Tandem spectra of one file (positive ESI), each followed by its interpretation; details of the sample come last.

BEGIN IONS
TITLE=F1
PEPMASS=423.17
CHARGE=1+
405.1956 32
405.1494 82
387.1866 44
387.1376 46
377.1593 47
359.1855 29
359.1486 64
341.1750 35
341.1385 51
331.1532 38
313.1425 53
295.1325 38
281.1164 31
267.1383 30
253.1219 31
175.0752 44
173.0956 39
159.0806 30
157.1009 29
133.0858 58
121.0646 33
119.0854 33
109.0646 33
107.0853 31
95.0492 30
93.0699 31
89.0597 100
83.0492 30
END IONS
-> Low-mass fragments fit 157.1009 C12H13+, 121.0646 C8H9O+, 119.0854 C9H11+, 109.0646 C7H9O+, 107.0853 C8H11+, 95.0492 C6H7O+, 93.0699 C7H9+, 89.0597 C4H9O2+, 83.0492 C5H7O+. Commonly read as 89.0597 (polyethylene glycol unit), though other structures fit. No confident formula. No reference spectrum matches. Eluted at 5.1 min.

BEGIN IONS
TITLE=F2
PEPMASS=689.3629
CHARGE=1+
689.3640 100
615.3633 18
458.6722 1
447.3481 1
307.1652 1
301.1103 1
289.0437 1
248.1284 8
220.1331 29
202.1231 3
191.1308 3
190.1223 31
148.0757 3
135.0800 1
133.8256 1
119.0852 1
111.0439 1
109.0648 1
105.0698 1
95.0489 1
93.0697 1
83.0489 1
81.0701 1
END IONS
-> No confident formula. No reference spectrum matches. Eluted at 5.9 min.

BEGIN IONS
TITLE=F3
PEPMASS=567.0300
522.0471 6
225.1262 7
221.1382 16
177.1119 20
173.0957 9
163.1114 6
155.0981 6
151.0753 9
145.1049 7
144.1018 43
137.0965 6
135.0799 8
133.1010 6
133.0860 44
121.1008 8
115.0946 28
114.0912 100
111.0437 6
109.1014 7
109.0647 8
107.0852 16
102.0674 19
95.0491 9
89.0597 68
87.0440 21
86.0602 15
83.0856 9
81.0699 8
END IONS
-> Low-mass fragments fit 163.1114 C11H15O+, 151.0753 C9H11O2+, 144.1018 C7H14NO2+, 135.0799 C9H11O+, 121.1008 C9H13+, 114.0912 C6H12NO+, 111.0437 C6H7O2+, 109.1014 C8H13+, 109.0647 C7H9O+, 107.0852 C8H11+, 95.0491 C6H7O+, 89.0597 C4H9O2+, 87.0440 C4H7O2+, 86.0602 C4H8NO+, 83.0856 C6H11+, 81.0699 C6H9+. Commonly read as 89.0597 (polyethylene glycol unit), though other structures fit. No confident formula. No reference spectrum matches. Eluted at 6.4 min.

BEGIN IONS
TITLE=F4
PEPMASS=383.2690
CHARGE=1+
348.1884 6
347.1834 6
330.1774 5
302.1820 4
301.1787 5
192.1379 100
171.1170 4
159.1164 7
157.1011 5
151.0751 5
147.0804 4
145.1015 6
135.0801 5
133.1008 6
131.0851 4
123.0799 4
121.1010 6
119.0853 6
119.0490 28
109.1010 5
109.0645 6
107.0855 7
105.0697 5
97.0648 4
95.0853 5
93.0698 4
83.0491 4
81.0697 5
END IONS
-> The ion at 192.1379 would be the monomer if this is a proton-bound dimer. Low-mass fragments fit 159.1164 C12H15+, 121.1010 C9H13+, 119.0853 C9H11+, 109.0645 C7H9O+, 107.0855 C8H11+, 95.0853 C7H11+. No confident formula. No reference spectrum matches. Eluted at 7.8 min.

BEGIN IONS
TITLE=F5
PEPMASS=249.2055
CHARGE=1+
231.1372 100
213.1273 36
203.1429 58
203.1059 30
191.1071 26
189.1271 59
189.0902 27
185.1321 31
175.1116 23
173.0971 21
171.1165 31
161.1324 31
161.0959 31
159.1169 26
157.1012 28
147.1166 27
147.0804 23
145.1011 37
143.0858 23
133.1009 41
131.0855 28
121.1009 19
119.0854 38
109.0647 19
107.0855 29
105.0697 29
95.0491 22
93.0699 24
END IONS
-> No confident formula. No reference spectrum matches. Eluted at 8.1 min.

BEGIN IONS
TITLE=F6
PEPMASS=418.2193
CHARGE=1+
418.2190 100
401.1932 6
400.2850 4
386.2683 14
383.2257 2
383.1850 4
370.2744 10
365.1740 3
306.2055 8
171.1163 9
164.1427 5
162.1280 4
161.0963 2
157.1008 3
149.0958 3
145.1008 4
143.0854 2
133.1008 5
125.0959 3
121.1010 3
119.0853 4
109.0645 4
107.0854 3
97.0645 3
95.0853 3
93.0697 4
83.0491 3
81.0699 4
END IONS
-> Low-mass fragments fit 171.1163 C13H15+, 164.1427 C11H18N+, 162.1280 C11H16N+, 157.1008 C12H13+, 149.0958 C10H13O+, 143.0854 C11H11+, 125.0959 C8H13O+, 121.1010 C9H13+, 119.0853 C9H11+, 109.0645 C7H9O+, 107.0854 C8H11+, 97.0645 C6H9O+, 95.0853 C7H11+, 93.0697 C7H9+, 83.0491 C5H7O+, 81.0699 C6H9+. No confident formula. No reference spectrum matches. Eluted at 8.1 min.

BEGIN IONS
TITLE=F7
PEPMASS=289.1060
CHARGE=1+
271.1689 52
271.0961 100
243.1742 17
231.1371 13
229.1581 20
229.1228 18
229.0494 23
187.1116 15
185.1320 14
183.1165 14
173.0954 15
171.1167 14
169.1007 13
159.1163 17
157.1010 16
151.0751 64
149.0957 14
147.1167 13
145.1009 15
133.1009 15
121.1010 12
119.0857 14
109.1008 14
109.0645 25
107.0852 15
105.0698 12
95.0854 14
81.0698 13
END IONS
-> Low-mass fragments fit 171.1167 C13H15+, 169.1007 C13H13+, 159.1163 C12H15+, 157.1010 C12H13+, 149.0957 C10H13O+, 147.1167 C11H15+, 121.1010 C9H13+, 119.0857 C9H11+, 109.1008 C8H13+, 109.0645 C7H9O+, 107.0852 C8H11+, 105.0698 C8H9+, 95.0854 C7H11+, 81.0698 C6H9+. No confident formula. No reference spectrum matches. Eluted at 9.3 min.

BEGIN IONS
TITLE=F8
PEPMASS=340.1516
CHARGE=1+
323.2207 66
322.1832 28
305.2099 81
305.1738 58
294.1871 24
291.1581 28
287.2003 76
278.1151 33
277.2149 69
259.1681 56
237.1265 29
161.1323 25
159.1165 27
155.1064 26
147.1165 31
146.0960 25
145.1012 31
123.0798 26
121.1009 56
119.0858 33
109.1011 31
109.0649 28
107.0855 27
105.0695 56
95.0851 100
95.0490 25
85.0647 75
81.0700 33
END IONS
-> Low-mass fragments fit 161.1323 C12H17+, 159.1165 C12H15+, 155.1064 C9H15O2+, 147.1165 C11H15+, 146.0960 C10H12N+, 121.1009 C9H13+, 119.0858 C9H11+, 109.1011 C8H13+, 109.0649 C7H9O+, 107.0855 C8H11+, 105.0695 C8H9+, 95.0851 C7H11+, 95.0490 C6H7O+, 85.0647 C5H9O+, 81.0700 C6H9+. No confident formula. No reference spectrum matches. Eluted at 9.8 min.
